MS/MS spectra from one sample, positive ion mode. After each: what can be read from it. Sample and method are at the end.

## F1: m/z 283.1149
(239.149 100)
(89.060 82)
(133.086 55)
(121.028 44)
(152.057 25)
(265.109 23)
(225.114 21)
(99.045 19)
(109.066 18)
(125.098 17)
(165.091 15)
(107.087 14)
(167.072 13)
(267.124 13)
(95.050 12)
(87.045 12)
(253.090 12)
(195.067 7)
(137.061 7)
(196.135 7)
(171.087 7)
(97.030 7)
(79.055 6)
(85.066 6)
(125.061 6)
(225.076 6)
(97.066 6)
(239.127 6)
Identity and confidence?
By mass alone: 171.087 C6H11N4O2+, 89.060 C4H9O2+. Possible markers: 89.060 (polyethylene glycol unit). No formula scored well. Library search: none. Retention 55 s.

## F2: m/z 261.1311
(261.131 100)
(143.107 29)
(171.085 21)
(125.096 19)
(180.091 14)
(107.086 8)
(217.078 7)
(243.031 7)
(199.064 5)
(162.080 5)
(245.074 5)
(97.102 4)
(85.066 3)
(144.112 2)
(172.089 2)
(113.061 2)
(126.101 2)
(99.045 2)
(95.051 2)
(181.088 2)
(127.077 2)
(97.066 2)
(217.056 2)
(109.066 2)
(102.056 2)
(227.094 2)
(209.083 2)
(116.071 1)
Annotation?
Composition C10H22NaO6+; not identified further. Another ion of the same compound would help confirm this. Retention 55 s.

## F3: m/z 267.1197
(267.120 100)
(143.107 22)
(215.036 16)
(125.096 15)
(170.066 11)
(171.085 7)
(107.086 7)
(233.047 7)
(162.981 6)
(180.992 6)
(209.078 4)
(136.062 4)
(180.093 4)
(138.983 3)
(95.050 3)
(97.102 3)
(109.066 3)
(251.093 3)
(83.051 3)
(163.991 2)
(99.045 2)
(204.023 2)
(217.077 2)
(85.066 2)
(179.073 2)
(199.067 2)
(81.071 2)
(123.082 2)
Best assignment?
Best ion formula, uncertain: C12H20NaO5+. This scan alone may not settle the call. Retention 56 s.

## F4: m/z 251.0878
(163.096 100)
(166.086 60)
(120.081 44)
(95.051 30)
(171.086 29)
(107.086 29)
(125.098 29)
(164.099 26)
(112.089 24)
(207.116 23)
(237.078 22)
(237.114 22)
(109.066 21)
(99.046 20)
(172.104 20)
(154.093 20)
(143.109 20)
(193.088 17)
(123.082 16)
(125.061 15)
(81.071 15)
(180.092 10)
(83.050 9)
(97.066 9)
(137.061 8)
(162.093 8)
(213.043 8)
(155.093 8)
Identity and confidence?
By mass alone: 155.093 C6H11N4O+, 107.086 C8H11+. No formula scored well. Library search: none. Retention 57 s.

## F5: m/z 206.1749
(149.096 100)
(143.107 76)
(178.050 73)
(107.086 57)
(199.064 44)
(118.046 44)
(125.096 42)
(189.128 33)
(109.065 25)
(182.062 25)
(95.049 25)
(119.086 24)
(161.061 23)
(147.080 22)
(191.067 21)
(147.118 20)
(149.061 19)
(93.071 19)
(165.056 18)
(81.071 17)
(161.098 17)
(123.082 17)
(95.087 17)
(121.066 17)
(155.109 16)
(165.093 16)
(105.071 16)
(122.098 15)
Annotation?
Ion C10H24NO3+, likely [M+NH4]+ of C10H20O3; structure open. Much of the strong signal is not assigned to this ion. Retention 57 s.

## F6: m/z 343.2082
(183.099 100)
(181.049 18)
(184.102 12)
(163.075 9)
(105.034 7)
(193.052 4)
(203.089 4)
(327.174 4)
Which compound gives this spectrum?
Best ion formula, uncertain: C16H32NaO6+. Retention 58 s.
Peak assignments: 105.034 C7H5O+ | 163.075 C10H11O2+ loss of C6H21NaO4 | 183.099 C8H16NaO3+ loss of C8H16O3 | 203.089 C7H16NaO5+ loss of C9H16O

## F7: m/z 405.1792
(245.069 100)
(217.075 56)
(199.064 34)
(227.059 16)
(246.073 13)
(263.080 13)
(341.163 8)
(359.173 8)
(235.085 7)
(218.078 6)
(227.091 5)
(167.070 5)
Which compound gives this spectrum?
Formula candidates: C16H29N4O6S+, score 0.16. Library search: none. Retention 58 s.

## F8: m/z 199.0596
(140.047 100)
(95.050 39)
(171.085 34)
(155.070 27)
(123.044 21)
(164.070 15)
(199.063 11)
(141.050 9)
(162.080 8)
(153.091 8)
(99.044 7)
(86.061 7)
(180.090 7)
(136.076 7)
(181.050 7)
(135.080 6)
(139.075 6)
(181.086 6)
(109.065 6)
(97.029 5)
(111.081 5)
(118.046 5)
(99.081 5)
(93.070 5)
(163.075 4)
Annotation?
Tentatively Syringic acid, COc1cc(C(=O)O)cc(OC)c1O or a related isomer (C9H10O5, [M+H]+). Likely class: Benzene and substituted derivatives. Retention 59 s.
Chance of each structure for C9H10O5 [M+H]+: 0.27 Syringic acid, COc1cc(C(=O)O)cc(OC)c1O | 0.16 3-Hydroxy-4,5-dimethoxybenzoic acid, COc1cc(C(=O)O)cc(O)c1OC | 0.57 something else
Peak assignments: 93.070 C7H9+ loss of C2H2O5 | 95.050 C6H7O+ loss of C3H4O4 | 97.029 C5H5O2+ loss of C4H6O3 | 99.044 C5H7O2+ loss of C4H4O3 | 99.081 C6H11O+ loss of C3O4 | 109.065 C7H9O+ loss of C2H2O4 | 111.081 C7H11O+ loss of C2O4 | 123.044 C7H7O2+ loss of C2H4O3 | 140.047 C7H8O3+• | 155.070 C8H11O3+ loss of CO2 | 181.050 C9H9O4+ loss of H2O

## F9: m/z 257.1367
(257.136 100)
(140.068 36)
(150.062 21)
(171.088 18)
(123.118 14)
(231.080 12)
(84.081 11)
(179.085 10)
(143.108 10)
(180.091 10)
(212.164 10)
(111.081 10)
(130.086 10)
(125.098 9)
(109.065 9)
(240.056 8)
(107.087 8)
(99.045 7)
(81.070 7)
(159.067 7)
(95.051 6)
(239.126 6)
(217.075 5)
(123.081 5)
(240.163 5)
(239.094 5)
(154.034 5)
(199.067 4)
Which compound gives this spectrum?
Neutral losses: H2O to 239.126. By mass alone: 111.081 C7H11O+, 109.065 C7H9O+, 84.081 C5H10N+, 81.070 C6H9+. Possible markers: 84.081 (lysine or pipecolate immonium). No formula scored well. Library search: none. Retention 59 s.

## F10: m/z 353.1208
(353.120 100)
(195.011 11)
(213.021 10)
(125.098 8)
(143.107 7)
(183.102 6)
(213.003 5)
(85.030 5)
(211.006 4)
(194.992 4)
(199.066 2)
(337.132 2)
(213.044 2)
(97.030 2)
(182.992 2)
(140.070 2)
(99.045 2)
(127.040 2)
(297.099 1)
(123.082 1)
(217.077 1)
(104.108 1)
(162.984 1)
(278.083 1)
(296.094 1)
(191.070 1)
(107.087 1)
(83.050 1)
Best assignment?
Best ion formula, uncertain: C15H22NaO8+. This scan alone may not settle the call. Retention 59 s.

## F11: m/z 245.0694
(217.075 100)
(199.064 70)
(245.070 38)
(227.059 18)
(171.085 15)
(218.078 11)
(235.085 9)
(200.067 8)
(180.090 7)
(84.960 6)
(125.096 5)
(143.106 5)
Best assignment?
Likely metal adduct ion. Retention 60 s.

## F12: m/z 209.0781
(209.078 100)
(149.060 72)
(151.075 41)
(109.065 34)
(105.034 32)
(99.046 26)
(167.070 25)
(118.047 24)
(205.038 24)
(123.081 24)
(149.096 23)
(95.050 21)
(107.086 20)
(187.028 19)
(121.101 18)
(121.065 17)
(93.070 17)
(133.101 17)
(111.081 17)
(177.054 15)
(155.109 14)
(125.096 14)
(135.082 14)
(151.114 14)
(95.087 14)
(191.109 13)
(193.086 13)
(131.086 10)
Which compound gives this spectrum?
Composition C9H14NaO4+; not identified further. Another ion of the same compound would help confirm this. Retention 61 s.

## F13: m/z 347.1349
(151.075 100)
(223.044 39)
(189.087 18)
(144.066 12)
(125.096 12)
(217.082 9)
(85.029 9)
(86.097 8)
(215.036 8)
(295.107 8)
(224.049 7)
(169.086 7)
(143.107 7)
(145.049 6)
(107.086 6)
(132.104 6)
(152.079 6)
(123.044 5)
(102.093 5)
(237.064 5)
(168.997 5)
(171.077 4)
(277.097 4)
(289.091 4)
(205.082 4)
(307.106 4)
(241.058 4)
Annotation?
By mass alone: 144.066 C6H10NO3+, 143.107 C8H15O2+, 107.086 C8H11+, 86.097 C5H12N+, 85.029 C4H5O2+. No formula scored well. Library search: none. Retention 61 s.

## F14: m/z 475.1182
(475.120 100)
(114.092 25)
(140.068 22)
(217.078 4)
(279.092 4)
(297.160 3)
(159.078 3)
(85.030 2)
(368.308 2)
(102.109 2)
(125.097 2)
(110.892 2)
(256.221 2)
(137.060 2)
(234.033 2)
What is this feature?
Best ion formula, uncertain: C21H24NaO11+. Another ion of the same compound would help confirm this. Retention 62 s.

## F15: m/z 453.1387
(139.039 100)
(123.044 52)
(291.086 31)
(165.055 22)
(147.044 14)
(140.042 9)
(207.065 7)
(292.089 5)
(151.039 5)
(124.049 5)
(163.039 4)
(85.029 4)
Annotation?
Tentatively Catechin 7-O-glucopyranoside, OCC1OC(Oc2cc(O)c3c(c2)OC(c2ccc(O)c(O)c2)C(O)C3)C(O)C(O)C1O or a related isomer (C21H24O11, [M+H]+). Likely class: Flavonoids. Retention 63 s.
Chance of each structure for C21H24O11 [M+H]+: 0.50 Catechin 7-O-glucopyranoside, OCC1OC(Oc2cc(O)c3c(c2)OC(c2ccc(O)c(O)c2)C(O)C3)C(O)C(O)C1O | 0.17 Catechin-5-O-glucoside, OCC1OC(Oc2cc(O)cc3c2CC(O)C(c2ccc(O)c(O)c2)O3)C(O)C(O)C1O | 0.07 Catechin 4'-O-glucopyranoside, OCC1OC(Oc2ccc(C3Oc4cc(O)cc(O)c4CC3O)cc2O)C(O)C(O)C1O | 0.05 Catechin 3'-glucoside, OCC1OC(Oc2cc(C3Oc4cc(O)cc(O)c4CC3O)ccc2O)C(O)C(O)C1O | 0.21 something else
Peak assignments: 85.029 C4H5O2+ | 123.044 C7H7O2+ | 139.039 C7H7O3+ | 147.044 C9H7O2+ | 151.039 C8H7O3+ | 163.039 C9H7O3+ | 165.055 C9H9O3+ | 207.065 C11H11O4+ | 291.086 C15H15O6+ loss of C6H10O5

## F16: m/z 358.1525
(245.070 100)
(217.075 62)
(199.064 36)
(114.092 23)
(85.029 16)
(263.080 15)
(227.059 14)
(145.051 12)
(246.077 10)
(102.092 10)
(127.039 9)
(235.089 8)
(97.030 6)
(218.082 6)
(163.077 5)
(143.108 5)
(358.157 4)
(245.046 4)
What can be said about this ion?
By mass alone: 127.039 C6H7O3+, 114.092 C6H12NO+, 102.092 C5H12NO+, 85.029 C4H5O2+. No formula scored well. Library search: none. Retention 63 s.

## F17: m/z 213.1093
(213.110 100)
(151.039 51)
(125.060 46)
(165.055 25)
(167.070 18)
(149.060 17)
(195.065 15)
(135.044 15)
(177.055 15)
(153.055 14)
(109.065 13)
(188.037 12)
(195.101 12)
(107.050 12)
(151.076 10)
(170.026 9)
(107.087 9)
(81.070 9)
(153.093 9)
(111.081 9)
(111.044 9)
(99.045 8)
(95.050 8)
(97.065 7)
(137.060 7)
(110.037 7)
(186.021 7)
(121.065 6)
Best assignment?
Best ion formula, uncertain: C9H18NaO4+. This spectrum alone may not be enough to confirm it. Retention 64 s.

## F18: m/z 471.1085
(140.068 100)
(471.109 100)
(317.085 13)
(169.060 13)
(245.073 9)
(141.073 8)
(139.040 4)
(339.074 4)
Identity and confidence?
Best ion formula, uncertain: C18H24NaO13+. Another ion of the same compound would help confirm this. Retention 66 s.

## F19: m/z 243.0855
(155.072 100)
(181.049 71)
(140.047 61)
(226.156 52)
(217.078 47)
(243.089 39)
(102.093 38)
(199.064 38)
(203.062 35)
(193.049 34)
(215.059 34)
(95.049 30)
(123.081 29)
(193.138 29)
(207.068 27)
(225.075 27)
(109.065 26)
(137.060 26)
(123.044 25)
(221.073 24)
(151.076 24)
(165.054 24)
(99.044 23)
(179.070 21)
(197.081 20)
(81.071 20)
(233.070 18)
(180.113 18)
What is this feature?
Best ion formula, uncertain: C11H15O6+. This scan alone may not settle the call. Retention 67 s.

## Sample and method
Source given for the study: drinking fountain
Instrument: Q Exactive
Preparation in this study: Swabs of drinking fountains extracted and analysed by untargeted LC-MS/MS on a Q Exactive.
Material: drinking fountain swab
Setting: public drinking fountain
Data set: Wide MS Course Human Habitat Group 5
Tags: Metabolomics, Meta-metabolimcs
Repository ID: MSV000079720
